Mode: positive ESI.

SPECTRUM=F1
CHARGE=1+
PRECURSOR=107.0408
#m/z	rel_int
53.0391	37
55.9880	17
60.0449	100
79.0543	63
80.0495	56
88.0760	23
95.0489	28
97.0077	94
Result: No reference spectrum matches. Formula: undetermined. Low-mass fragments fit 60.0449 C2H6NO+. Retention time: 0.3 min.

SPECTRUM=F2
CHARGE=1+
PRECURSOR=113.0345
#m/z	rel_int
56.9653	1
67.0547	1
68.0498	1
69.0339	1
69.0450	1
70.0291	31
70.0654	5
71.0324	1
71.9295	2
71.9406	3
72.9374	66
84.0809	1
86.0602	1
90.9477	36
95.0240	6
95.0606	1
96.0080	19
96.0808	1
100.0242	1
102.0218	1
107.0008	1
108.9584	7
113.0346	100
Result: [M+H]+ of C4H4N2O2, probably Uracil, O=c1cc[nH]c(=O)[nH]1. Retention time: 0.4 min.

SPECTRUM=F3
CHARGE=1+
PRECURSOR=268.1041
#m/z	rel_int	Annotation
85.0289	1
101.0597	2
115.0390	1
136.0619	100	C5H6N5+ protonated adenine
137.0666	2
150.0551	11	C8H8NO2+
151.0584	2
168.0655	1
268.1021	12	C10H14N5O4+ (precursor)
Result: [M+H]+ of C10H13N5O4, probably Adenosine, Nc1ncnc2c1ncn2C1OC(CO)C(O)C1O. Retention time: 0.4 min.
Candidates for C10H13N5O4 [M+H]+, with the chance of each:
  Adenosine, Nc1ncnc2c1ncn2C1OC(CO)C(O)C1O, p=0.76
  something else, p=0.24

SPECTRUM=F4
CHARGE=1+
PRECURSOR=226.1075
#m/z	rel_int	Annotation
55.0548	19	C4H7+
59.0497	4	C3H7O+
70.0652	6	C4H8N+
74.0601	7	C3H8NO+
83.0494	13	C5H7O+
84.0807	4	C5H10N+
87.0440	15	C4H7O2+
96.0442	6	C5H6NO+
101.0598	51	C5H9O2+
108.0444	41	C6H6NO+
110.0597	5	C6H8NO+
110.0709	7
116.0706	6	C5H10NO2+
124.0754	4	C7H10NO+
126.0550	82	C6H8NO2+
140.0337	10	C6H6NO3+
140.0702	4	C7H10NO2+
163.0862	4
166.0494	5	C8H8NO3+
172.9518	7
180.0649	6	C9H10NO3+
181.0968	6
190.9622	5
208.0606	17
208.0956	18
209.0936	7
209.1277	4
226.1067	100	C11H16NO4+ (precursor)
Result: C11H16NO4+; most likely C11H15NO4 as [M+H]+. No structure assigned. Retention time: 0.4 min.

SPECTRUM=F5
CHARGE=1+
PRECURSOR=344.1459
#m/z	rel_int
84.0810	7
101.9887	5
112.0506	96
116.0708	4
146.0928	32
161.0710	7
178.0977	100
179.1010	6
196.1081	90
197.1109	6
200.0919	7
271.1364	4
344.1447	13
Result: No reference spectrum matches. Formula candidates: C15H26N3O2S2+ 0.32; C14H22N3O7+ 0.15. Low-mass fragments fit 146.0928 C5H12N3O2+, 112.0506 C4H6N3O+, 84.0810 C5H10N+. Retention time: 0.4 min.

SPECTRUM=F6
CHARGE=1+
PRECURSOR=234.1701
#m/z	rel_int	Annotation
55.0547	8	C4H7+
81.0700	8	C6H9+
86.0964	9	C5H12N+
95.0604	7
99.0807	17	C6H11O+
100.0758	15	C5H10NO+
101.0599	29	C5H9O2+
102.0551	6	C4H8NO2+
112.0759	6	C6H10NO+
116.1069	10	C6H14NO+
118.0863	15	C5H12NO2+
136.9312	9
138.0913	12	C8H12NO+
154.9417	32
156.1024	8	C8H14NO2+
162.1027	9
172.9523	100
174.1127	21	C8H16NO3+
188.1277	21	C9H18NO3+
188.9243	6
190.9630	28
193.9300	14
198.1120	7
198.1482	15	C11H20NO2+
211.9410	14
216.1234	10
216.1597	52	C11H22NO3+
234.1702	99	C11H24NO4+ (precursor)
Result: C11H24NO4+; most likely C11H23NO4 as [M+H]+. No structure assigned. Retention time: 0.4 min.

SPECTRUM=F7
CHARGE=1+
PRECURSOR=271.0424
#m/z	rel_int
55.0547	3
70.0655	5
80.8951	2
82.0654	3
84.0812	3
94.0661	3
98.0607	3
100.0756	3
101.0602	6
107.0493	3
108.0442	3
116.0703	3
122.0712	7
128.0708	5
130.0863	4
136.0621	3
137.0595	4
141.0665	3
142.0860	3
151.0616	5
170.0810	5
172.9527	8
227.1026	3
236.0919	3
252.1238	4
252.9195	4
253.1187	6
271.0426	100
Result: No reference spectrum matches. Formula: undetermined. Low-mass fragments fit 151.0616 C6H7N4O+, 108.0442 C6H6NO+, 107.0493 C7H7O+, 101.0602 C5H9O2+, 70.0655 C4H8N+, 55.0547 C4H7+. Often a marker: 70.0655 (proline immonium); isomers are possible. Retention time: 0.4 min.

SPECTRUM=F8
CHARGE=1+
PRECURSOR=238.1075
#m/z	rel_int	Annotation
55.0547	17	C4H7+
59.0497	5	C3H7O+
61.9441	4
72.0447	5	C3H6NO+
83.0494	10	C5H7O+
84.0809	9	C5H10N+
85.0288	5	C4H5O2+
87.0442	14	C4H7O2+
101.0598	29	C5H9O2+
108.0806	10	C7H10N+
122.0592	5
137.0705	5
138.0550	57	C7H8NO2+
138.0915	8	C8H12NO+
146.0596	23	C9H8NO+
149.8818	5
152.0705	13	C8H10NO2+
161.0601	6	C10H9O2+
178.7968	5
194.0806	6	C10H12NO3+
220.0607	9
220.0975	16	C12H14NO3+
233.9214	5
238.1068	100	C12H16NO4+ (precursor)
Result: C12H16NO4+; most likely C12H15NO4 as [M+H]+. No structure assigned. Retention time: 0.4 min.

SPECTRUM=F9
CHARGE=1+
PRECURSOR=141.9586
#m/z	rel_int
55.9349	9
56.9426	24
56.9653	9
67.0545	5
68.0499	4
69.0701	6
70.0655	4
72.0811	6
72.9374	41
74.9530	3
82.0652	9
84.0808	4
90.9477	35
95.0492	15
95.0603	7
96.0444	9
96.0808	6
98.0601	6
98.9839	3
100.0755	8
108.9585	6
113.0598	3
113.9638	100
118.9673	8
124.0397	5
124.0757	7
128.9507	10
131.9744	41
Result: Likely inorganic or metal-containing ion. Retention time: 0.4 min.

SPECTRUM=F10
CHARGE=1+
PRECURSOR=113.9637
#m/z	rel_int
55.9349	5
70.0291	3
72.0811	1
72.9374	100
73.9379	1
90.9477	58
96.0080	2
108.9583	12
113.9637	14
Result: Reads as iron adduct ion (FeC2H4NO+). Retention time: 0.4 min.

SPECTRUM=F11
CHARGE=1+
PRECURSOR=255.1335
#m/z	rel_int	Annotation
55.0545	5	C4H7+
70.0657	4	C4H8N+
87.0440	10	C4H7O2+
101.0597	14	C5H9O2+
107.0493	4	C7H7O+
116.0706	5	C5H10NO2+
136.0765	5	C8H10NO+
138.0552	9	C7H8NO2+
152.0701	6	C8H10NO2+
155.0814	6	C7H11N2O2+
156.0660	6	C7H10NO3+
169.0973	18	C8H13N2O2+
170.8508	4
182.0396	11
212.8308	4
237.0857	8
237.1234	6	C12H17N2O3+
255.1342	100	C12H19N2O4+ (precursor)
Result: Composition C12H19N2O4+; not identified further. A better scan would help confirm this. Retention time: 0.4 min.

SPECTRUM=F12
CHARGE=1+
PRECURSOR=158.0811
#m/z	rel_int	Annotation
55.0183	1
55.9349	3
58.0657	1	C3H8N+
69.0702	2	C5H9+
70.0656	4	C4H8N+
84.0809	4	C5H10N+
86.0601	1
87.0440	1	C4H7O2+
88.0753	1	C4H10NO+
90.0551	1
96.0445	1	C5H6NO+
97.0077	2
98.0601	2	C5H8NO+
98.0965	2
106.9918	3
112.0758	24	C6H10NO+
112.1122	3
113.0709	1
114.0550	1	C5H8NO2+
125.0025	6
128.9507	3
130.0865	1	C6H12NO2+
135.9454	1
140.0706	12	C7H10NO2+
140.1071	2
146.9611	2
153.9559	1
158.0813	100	C7H12NO3+ (precursor)
Result: C7H12NO3+; most likely C7H11NO3 as [M+H]+. No structure assigned. Retention time: 0.4 min.

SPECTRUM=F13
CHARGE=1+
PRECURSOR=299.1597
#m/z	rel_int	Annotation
55.0548	6	C4H7+
79.0551	7	C6H7+
84.0809	10	C5H10N+
101.0600	12	C5H9O2+
112.0752	9	C6H10NO+
116.0711	8	C5H10NO2+
118.0864	12	C5H12NO2+
130.0863	13	C6H12NO2+
152.0701	8	C8H10NO2+
184.0985	8
199.1087	12	C9H15N2O3+
213.0885	13
223.9480	7
281.1131	9
281.1501	13	C14H21N2O4+
299.1603	100	C14H23N2O5+ (precursor)
Result: Best ion formula, uncertain: C14H23N2O5+. A better scan would help confirm this. Retention time: 0.5 min.

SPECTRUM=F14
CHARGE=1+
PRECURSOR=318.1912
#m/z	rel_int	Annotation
57.0731	6
72.0811	9	C4H10N+
84.0809	13	C5H10N+
86.0966	14	C5H12N+
101.0601	12	C5H9O2+
157.1320	7
174.1126	6	C8H16NO3+
188.8188	6
282.1711	9	C15H24NO4+
300.1474	7
300.1802	20	C15H26NO5+
318.1920	100	C15H28NO6+ (precursor)
Result: Best ion formula, uncertain: C15H28NO6+. A better scan would help confirm this. Retention time: 0.5 min.
Candidates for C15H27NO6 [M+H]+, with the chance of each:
  CC(C)C(O)(C(=O)OCC1CC[N+]2([O-])CCC(O)C12)C(C)O, p=0.17
  CC(C)C(O)(C(=O)OC1CC[N+]2([O-])CCC(CO)C12)C(C)O, p=0.11
  something else, p=0.72

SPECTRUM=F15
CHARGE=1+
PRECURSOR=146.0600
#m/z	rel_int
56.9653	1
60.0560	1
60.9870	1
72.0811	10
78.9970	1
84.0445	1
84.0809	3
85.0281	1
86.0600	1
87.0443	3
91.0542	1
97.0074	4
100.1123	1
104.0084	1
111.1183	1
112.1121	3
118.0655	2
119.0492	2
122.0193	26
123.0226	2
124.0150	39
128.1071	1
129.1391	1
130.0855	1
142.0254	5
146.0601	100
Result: Composition C9H8NO+; not identified further. Retention time: 0.5 min.

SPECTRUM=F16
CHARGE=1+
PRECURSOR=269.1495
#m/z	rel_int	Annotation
55.0547	8	C4H7+
57.0338	2	C3H5O+
69.0450	18	C3H5N2+
70.0653	3	C4H8N+
83.0494	3	C5H7O+
84.0809	2	C5H10N+
98.0600	5	C5H8NO+
99.0637	2
101.0598	17	C5H9O2+
116.0707	10	C5H10NO2+
118.0860	2	C5H12NO2+
136.0618	9
136.0751	2	C8H10NO+
151.0865	2	C8H11N2O+
152.0706	10	C8H10NO2+
168.0654	3	C8H10NO3+
169.0972	30	C8H13N2O2+
251.1025	3
269.1496	100	C13H21N2O4+ (precursor)
Result: Best ion formula, uncertain: C13H21N2O4+. A better scan would help confirm this. Retention time: 0.5 min.

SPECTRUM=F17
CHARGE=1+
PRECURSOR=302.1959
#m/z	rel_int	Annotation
52.9040	4
84.0811	7	C5H10N+ tetrahydropyridinium (piperidine type)
85.0649	9	C5H9O+
96.9234	6
109.1299	5
136.8831	6
145.0496	23	C6H9O4+
146.0926	8
162.0758	26	C6H12NO4+
202.1073	76	C9H16NO4+
214.7954	7
244.2678	6
248.0634	5
274.1226	11
302.1960	100	C15H28NO5+ (precursor)
Result: [M+H]+ of C15H27NO5, probably CC1(C)CC(O)CC(C)(C)N1CCOC(=O)CCC(=O)O. Retention time: 0.5 min.
Candidates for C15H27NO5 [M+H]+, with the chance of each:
  CC1(C)CC(O)CC(C)(C)N1CCOC(=O)CCC(=O)O, p=0.70
  something else, p=0.30

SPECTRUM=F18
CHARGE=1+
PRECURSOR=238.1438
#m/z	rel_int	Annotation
55.0547	14	C4H7+
83.0493	8	C5H7O+
84.0806	6	C5H10N+
101.0597	20	C5H9O2+
111.0260	6
120.0809	14	C8H10N+
138.0917	34	C8H12NO+
179.0713	13	C10H11O3+
238.1438	100	C13H20NO3+ (precursor)
Result: C13H20NO3+; most likely C13H19NO3 as [M+H]+. No structure assigned. Retention time: 0.5 min.
Candidates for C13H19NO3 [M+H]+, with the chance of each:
  7-Angelylretronecine, CC=C(C)C(=O)OC1CCN2CC=C(CO)C12, p=0.38
  CC=C(C)C(=O)OCC1=CCN2CCC(O)C12, p=0.07
  CC=C(C)C(=O)OCC1=CCN2CC(O)CC12, p=0.06
  CC=C(C)C(=O)OC1CC2C(CO)=CCN2C1, p=0.05
  something else, p=0.44

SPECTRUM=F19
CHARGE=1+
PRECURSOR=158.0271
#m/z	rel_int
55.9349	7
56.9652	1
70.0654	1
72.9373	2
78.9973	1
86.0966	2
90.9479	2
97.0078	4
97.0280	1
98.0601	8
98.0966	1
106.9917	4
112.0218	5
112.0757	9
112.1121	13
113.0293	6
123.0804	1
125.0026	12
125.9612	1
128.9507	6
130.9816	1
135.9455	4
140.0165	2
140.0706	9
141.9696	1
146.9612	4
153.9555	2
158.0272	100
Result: Best ion formula, uncertain: C6H8NO2S+. This spectrum alone may not be enough to confirm it. Retention time: 0.5 min.

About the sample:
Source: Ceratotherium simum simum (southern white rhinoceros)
Acquired on: Q Exactive
Sample metadata: method: C18 reverse phase, positive ESI, Q Exactive; health: healthy; sex: female; latitude and longitude as deposited: 32.88 N, 117.23 W; extract: methanol-water (1:1); setting: zoo; material: feces
Study: SD Zoo - Rhino fecal samples 2019
MassIVE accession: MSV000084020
